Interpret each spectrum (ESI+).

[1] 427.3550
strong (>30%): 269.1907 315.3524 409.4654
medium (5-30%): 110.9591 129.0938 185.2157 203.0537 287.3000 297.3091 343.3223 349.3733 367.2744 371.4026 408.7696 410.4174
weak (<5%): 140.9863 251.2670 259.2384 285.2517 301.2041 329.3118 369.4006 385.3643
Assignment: Tentative composition C29H47O2+. tR 38.2 min.

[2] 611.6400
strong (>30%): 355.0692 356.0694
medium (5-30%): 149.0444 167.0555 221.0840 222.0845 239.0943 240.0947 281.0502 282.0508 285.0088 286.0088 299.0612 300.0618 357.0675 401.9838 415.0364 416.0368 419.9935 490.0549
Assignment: Likely siloxane background ion. tR 38.6 min.

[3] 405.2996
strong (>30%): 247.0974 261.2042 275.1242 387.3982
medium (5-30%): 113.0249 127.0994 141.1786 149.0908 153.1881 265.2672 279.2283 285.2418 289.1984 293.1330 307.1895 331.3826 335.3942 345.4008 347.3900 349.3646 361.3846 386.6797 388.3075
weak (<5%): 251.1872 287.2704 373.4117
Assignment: Tentative composition C25H41O4+. A better scan would help confirm this. Much of the strong signal is not assigned to this ion. tR 38.9 min.

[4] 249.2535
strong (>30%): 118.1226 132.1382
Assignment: Fragments with one fitting formula: 132.1382 C7H18NO+, 118.1226 C6H16NO+. No confident formula. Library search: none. tR 39.1 min.

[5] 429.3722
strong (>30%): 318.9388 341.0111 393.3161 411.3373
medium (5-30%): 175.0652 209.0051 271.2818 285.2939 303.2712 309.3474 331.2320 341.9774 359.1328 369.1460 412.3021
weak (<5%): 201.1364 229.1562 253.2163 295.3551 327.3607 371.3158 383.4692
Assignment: Composition C29H49O2+; not identified further. A better scan would help confirm this. Much of the strong signal is not assigned to this ion. tR 39.4 min.

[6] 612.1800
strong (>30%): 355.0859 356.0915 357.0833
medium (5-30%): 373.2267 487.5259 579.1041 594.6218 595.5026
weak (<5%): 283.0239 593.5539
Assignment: Likely siloxane background ion. A better scan would help confirm this. tR 39.8 min.

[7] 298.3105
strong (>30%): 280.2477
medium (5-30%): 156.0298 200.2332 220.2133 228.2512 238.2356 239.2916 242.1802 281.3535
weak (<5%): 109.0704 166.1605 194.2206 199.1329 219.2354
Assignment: Tentative composition C19H40NO+. tR 40.1 min.

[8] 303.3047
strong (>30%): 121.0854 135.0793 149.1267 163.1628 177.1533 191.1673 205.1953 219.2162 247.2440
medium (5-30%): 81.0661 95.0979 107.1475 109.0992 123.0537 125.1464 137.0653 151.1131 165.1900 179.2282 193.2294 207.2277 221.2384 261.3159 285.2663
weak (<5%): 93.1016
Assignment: Composition C22H39+; not identified further. A better scan would help confirm this. Much of the strong signal is not assigned to this ion. tR 41.2 min.

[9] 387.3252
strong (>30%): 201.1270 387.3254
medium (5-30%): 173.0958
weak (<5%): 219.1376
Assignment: Tentative composition C26H43O2+. tR 41.3 min.
Fragment ions: m/z 173.0958 C12H13O+ | m/z 201.1270 C14H17O+ | m/z 219.1376 C14H19O2+ | m/z 387.3254 C26H43O2+ precursor

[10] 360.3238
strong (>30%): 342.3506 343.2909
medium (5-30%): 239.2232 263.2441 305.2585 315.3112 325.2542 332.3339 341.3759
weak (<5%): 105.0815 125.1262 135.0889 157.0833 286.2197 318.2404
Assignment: Composition C22H43NNaO+; not identified further. Another ion of the same compound would help confirm this. tR 41.9 min.

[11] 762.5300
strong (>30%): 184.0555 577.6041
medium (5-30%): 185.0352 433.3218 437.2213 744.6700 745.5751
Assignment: Tentative composition C40H77NO10P+. Another ion of the same compound would help confirm this. Much of the strong signal is not assigned to this ion. tR 42.0 min.

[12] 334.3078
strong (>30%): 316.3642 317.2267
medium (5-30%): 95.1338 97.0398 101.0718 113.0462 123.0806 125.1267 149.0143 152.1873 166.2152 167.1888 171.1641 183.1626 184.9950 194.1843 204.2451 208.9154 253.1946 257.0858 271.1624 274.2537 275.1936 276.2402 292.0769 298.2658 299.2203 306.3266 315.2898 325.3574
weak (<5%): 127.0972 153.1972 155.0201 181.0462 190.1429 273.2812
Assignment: Fragments with one fitting formula: 101.0718 C4H9N2O+, 97.0398 C4H5N2O+. No confident formula. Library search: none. tR 42.2 min.

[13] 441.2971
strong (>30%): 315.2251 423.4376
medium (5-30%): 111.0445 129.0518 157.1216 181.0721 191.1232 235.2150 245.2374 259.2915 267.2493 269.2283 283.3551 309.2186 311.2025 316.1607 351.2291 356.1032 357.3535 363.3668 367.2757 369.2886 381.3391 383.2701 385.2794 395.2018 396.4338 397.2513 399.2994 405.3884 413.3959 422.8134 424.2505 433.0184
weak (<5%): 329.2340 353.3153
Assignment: Tentative composition C26H42NaO4+. A better scan would help confirm this. tR 42.4 min.

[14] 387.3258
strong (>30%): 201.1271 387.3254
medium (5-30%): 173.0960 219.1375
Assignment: Tentative composition C26H43O2+. tR 42.6 min.
Fragment ions: m/z 173.0960 C12H13O+ | m/z 201.1271 C14H17O+ | m/z 219.1375 C14H19O2+ | m/z 387.3254 C26H43O2+ precursor

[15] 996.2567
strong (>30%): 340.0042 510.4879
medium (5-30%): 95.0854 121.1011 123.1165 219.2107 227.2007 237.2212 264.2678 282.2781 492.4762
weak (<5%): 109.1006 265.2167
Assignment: Fragments with one fitting formula: 123.1165 C9H15+, 121.1011 C9H13+, 95.0854 C7H11+. No confident formula. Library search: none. tR 42.7 min.

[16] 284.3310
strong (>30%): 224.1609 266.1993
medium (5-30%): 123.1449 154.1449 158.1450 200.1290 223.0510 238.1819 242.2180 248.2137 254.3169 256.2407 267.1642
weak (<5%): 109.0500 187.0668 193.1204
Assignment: Tentative composition C19H42N+. Much of the strong signal is not assigned to this ion. tR 42.8 min.

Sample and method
Organism: Homo sapiens
Mass spectrometer: LTQ Orbitrap Velos
This injection: method: lipidomics, positive mode, LC-MS/MS, LTQ Orbitrap Velos; material: primary human airway epithelial cells; extract: MPLEx chloroform/methanol, lipid phase; time: 0 h; treatment: icMERS-CoV infection
Dataset: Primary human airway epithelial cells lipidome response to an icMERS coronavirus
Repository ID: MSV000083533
